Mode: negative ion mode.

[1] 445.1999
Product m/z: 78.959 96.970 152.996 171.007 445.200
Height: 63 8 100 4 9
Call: A weak lead: LPA 18:4;O, C21H35O8P, [M-H]-. Energy setting: 27.5.
Annotated peaks: m/z 445.200 C21H34O8P- precursor; m/z 171.007 C3H8O6P-; m/z 152.996 C3H6O5P-; m/z 96.970 H2O4P-; m/z 78.959 O3P-

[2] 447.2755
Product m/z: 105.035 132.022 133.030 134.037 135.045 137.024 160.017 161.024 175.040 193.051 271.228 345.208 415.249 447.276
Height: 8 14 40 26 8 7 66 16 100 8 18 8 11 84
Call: [M-H]- of C26H40O6; probably 16-feruloyloxypalmitic acid, COc1cc(C=CC(=O)OCCCCCCCCCCCCCCCC(=O)O)ccc1O or a near isomer. Likely class: Cinnamic acids and derivatives. Energy setting: 27.5.
Ranked candidates for C26H40O6 [M-H]-: 16-feruloyloxypalmitic acid, COc1cc(C=CC(=O)OCCCCCCCCCCCCCCCC(=O)O)ccc1O (72%); not listed (28%)
Annotated peaks: m/z 447.276 C26H39O6- precursor; m/z 415.249 C25H35O5- (CH4O lost); m/z 345.208 C21H29O4-; m/z 271.228 C16H31O3-; m/z 193.051 C10H9O4-; m/z 175.040 C10H7O3-; m/z 161.024 C9H5O3-; m/z 137.024 C7H5O3-; m/z 135.045 C8H7O2-; m/z 134.037 C8H6O2-•; m/z 133.030 C8H5O2-; m/z 105.035 C7H5O-

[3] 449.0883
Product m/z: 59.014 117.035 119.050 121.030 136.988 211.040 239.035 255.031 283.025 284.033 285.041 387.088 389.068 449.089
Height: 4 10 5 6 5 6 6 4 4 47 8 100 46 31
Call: Tentative composition C24H17O9-. Energy setting: 27.5.
Annotated peaks: m/z 449.089 C24H17O9- precursor; m/z 389.068 C22H13O7- (C2H4O2 lost); m/z 387.088 C23H15O6- (CH2O3 lost); m/z 285.041 C15H9O6-; m/z 284.033 C15H8O6-•; m/z 211.040 C13H7O3-; m/z 121.030 C7H5O2-; m/z 119.050 C8H7O-; m/z 117.035 C8H5O-; m/z 59.014 C2H3O2-

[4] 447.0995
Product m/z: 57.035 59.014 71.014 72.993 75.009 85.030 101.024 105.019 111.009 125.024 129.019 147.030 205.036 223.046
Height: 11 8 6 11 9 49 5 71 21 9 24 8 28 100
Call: Possibly a dimer of the ion at 223.046. Candidate ion formulas, none certain: C14H23O16- (100% of fragment height); C15H19N4O12- (100% of fragment height). Under C14H23O16-: assigned ions: 223.046 C7H11O8-, 205.036 C7H9O7-, 147.030 C5H7O5-, 129.019 C5H5O4-, 125.024 C6H5O3-, 111.009 C5H3O3-, 105.019 C3H5O4-, 101.024 C4H5O3-, 85.030 C4H5O2-, 75.009 C2H3O3-, 72.993 C2HO3-, 71.014 C3H3O2-, 59.014 C2H3O2-, 57.035 C3H5O-. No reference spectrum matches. Energy setting: 27.5.

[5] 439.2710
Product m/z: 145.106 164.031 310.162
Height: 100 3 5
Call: Candidate ion formulas, none certain: C25H43O2S2- (80% of fragment height). The first would be C25H44O2S2 as [M-H]-. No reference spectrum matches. Energy setting: 27.5.

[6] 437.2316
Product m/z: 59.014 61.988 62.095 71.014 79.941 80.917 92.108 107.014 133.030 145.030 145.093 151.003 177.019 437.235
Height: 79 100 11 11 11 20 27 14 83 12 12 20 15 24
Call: Small ions: 71.014 C3H3O2-, 59.014 C2H3O2-. No formula scored well. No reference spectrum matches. Energy setting: 27.5.

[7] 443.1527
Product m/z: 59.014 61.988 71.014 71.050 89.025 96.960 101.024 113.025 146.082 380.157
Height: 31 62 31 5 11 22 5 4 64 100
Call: Small ions: 146.082 C6H12NO3-, 101.024 C4H5O3-, 89.025 C3H5O3-, 71.050 C4H7O-, 71.014 C3H3O2-, 59.014 C2H3O2-. Candidate ion formulas, none certain: C15H27N2O13- (76% of fragment height). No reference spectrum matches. Energy setting: 27.5.

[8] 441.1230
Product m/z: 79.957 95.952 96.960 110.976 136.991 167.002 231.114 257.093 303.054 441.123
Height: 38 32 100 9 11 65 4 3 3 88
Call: Tentative composition C20H25O9S-. Energy setting: 27.5.
Annotated peaks: m/z 441.123 C20H25O9S- precursor; m/z 167.002 C4H7O5S-; m/z 136.991 C3H5O4S-; m/z 110.976 CH3O4S-; m/z 96.960 HO4S-

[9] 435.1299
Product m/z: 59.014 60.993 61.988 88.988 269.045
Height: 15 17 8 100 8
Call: Small ions: 59.014 C2H3O2-. No formula scored well. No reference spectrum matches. Energy setting: 27.5.

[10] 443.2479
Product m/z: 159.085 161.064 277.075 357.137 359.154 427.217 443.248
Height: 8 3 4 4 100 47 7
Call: Candidate ion formulas, none certain: C23H39O6S- (92% of fragment height). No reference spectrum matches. Energy setting: 27.5.

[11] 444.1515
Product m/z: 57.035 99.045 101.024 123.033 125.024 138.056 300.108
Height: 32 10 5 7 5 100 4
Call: Candidate ion formulas, none certain: C19H26NO11- (100% of fragment height). The first would be C19H27NO11 as [M-H]-. Under C19H26NO11-: fragment formulas: 138.056 C7H8NO2-, 125.024 C6H5O3-, 101.024 C4H5O3-, 99.045 C5H7O2-, 57.035 C3H5O-. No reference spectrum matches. Energy setting: 27.5.

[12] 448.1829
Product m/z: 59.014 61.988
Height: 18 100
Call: Small ions: 59.014 C2H3O2-. Candidate ion formulas, none certain: C19H30NO11- (93% of fragment height); C20H34NO6S2- (93% of fragment height). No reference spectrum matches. Energy setting: 27.5.

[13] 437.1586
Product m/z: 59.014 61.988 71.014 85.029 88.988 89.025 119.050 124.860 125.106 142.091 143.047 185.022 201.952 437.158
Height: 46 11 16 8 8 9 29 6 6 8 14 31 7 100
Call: Small ions: 143.047 C5H7N2O3-, 89.025 C3H5O3-, 85.029 C4H5O2-, 71.014 C3H3O2-, 59.014 C2H3O2-. Commonly read as 89.025 (lactate), though other structures fit. No formula scored well. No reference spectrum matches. Energy setting: 27.5.

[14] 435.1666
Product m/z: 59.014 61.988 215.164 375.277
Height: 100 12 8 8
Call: Small ions: 59.014 C2H3O2-. Candidate ion formulas, none certain: C23H23N4O5- (74% of fragment height). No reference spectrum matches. Energy setting: 27.5.

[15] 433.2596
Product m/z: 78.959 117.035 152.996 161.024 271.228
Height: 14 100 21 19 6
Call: Tentative composition C25H37O6-. Energy setting: 27.5.
Annotated peaks: m/z 271.228 C16H31O3-; m/z 161.024 C9H5O3-; m/z 117.035 C8H5O-

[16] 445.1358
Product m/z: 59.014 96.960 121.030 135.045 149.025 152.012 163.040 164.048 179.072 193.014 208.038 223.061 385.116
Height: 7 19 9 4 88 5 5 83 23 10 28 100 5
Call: [M+CH3COO]- of C17H22O10; a weak lead is Sinapic acid O-glucoside, COc1cc(C=CC(=O)O)cc(OC)c1OC1OC(CO)C(O)C(O)C1O or something close to it. Energy setting: 27.5.
Ranked candidates for C17H22O10 [M+CH3COO]-: Sinapic acid O-glucoside, COc1cc(C=CC(=O)O)cc(OC)c1OC1OC(CO)C(O)C(O)C1O (13%); not listed (87%)
Annotated peaks: m/z 223.061 C11H11O5-; m/z 208.038 C10H8O5-•; m/z 193.014 C9H5O5-; m/z 179.072 C10H11O3-; m/z 164.048 C9H8O3-•; m/z 163.040 C9H7O3-; m/z 149.025 C8H5O3-; m/z 121.030 C7H5O2-; m/z 59.014 C2H3O2-

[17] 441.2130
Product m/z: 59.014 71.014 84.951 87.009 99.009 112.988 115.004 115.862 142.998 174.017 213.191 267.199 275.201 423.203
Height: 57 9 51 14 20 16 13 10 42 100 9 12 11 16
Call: Tentative composition C22H33O9-. Energy setting: 27.5.
Annotated peaks: m/z 423.203 C22H31O8- (H2O lost); m/z 275.201 C18H27O2-; m/z 174.017 C6H6O6-•; m/z 142.998 C5H3O5-; m/z 115.004 C4H3O4-; m/z 112.988 C4HO4-; m/z 99.009 C4H3O3-; m/z 87.009 C3H3O3-; m/z 71.014 C3H3O2-; m/z 59.014 C2H3O2-

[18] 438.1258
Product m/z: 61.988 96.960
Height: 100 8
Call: Candidate ion formulas, none certain: C20H25ClN3O4S- (93% of fragment height). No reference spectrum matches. Energy setting: 27.5.

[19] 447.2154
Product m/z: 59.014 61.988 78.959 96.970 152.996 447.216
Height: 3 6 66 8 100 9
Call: Probably LPA 18:3;O, C21H37O8P, as [M-H]-. Energy setting: 27.5.
Annotated peaks: m/z 447.216 C21H36O8P- precursor; m/z 152.996 C3H6O5P-; m/z 96.970 H2O4P-; m/z 78.959 O3P-

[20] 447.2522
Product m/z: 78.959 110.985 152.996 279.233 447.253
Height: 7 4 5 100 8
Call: [M-H]- of C22H41O7P; a weak lead is CCCCCC=CCC=CCCCCCCCC(=O)OCC(O)COP(=O)(O)OC or something close to it. Energy setting: 27.5.
Ranked candidates for C22H41O7P [M-H]-: CCCCCC=CCC=CCCCCCCCC(=O)OCC(O)COP(=O)(O)OC (56%); CCCCCC=CCC=CCCCCCCCC(=O)OC(CO)COP(=O)(O)OC (in silico) (6%); not listed (38%)
Annotated peaks: m/z 447.253 C22H40O7P- precursor; m/z 279.233 C18H31O2-; m/z 152.996 C3H6O5P-; m/z 78.959 O3P-

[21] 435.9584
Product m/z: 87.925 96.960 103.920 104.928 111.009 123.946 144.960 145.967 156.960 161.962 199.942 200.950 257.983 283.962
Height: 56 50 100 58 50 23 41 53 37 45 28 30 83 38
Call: Reads as inorganic or metal-containing ion. Energy setting: 27.5.

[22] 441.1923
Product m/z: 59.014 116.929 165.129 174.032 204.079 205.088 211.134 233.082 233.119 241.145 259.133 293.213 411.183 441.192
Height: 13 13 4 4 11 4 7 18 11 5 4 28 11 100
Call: Tentative composition C25H29O7-. Energy setting: 27.5.
Annotated peaks: m/z 441.192 C25H29O7- precursor; m/z 411.183 C24H27O6- (CH2O lost); m/z 259.133 C16H19O3-; m/z 241.145 C13H21O4-; m/z 233.119 C14H17O3-; m/z 233.082 C13H13O4-; m/z 211.134 C12H19O3-; m/z 205.088 C12H13O3-; m/z 204.079 C12H12O3-•; m/z 174.032 C10H6O3-•; m/z 165.129 C11H17O-; m/z 59.014 C2H3O2-

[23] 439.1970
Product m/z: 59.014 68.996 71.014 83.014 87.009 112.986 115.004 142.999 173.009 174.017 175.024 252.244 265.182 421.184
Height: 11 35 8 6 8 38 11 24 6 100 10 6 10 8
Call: Small ions: 142.999 C5H3O5-, 115.004 C4H3O4-, 87.009 C3H3O3-, 83.014 C4H3O2-, 71.014 C3H3O2-, 59.014 C2H3O2-. No formula scored well. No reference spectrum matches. Energy setting: 27.5.

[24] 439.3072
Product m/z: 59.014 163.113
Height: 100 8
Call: Candidate ion formulas, none certain: C25H43O6- (59% of fragment height); C26H39N4O2- (66% of fragment height). Under C25H43O6-: main product ions: 163.113 C11H15O-, 59.014 C2H3O2-. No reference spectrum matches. Energy setting: 27.5.

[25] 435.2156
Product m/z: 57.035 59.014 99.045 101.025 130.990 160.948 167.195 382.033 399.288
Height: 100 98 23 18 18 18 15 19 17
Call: Candidate ion formulas, none certain: C20H36O8P- (67% of fragment height). The first would be C20H37O8P as [M-H]-. Under C20H36O8P-: fragments: 130.990 C4H4O3P-, 101.025 C4H5O3-, 99.045 C5H7O2-, 59.014 C2H3O2-, 57.035 C3H5O-. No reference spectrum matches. Energy setting: 27.5.

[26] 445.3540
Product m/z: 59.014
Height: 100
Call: Tentative composition C25H49O6-. Energy setting: 27.5.
Annotated peaks: m/z 59.014 C2H3O2-

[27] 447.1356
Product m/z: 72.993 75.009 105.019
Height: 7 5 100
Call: Candidate ion formulas, none certain: C15H27O15- (100% of fragment height); C28H19N2O4- (94% of fragment height). Under C15H27O15-: main product ions: 105.019 C3H5O4-, 75.009 C2H3O3-, 72.993 C2HO3-. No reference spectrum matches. Energy setting: 27.5.

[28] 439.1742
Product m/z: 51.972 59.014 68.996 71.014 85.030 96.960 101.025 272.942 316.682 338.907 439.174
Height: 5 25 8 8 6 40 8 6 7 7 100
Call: Small ions: 101.025 C4H5O3-, 85.030 C4H5O2-, 71.014 C3H3O2-, 59.014 C2H3O2-. No formula scored well. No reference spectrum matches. Energy setting: 27.5.

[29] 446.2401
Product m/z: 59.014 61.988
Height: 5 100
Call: Candidate ion formulas, none certain: C21H36NO9- (83% of fragment height). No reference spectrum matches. Energy setting: 27.5.

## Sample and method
Species named by the depositors: Cycas revoluta
Acquired on: Q Exactive
Study: Reference metabolome of Cycas revoluta, several tissues, redundant spectra removed
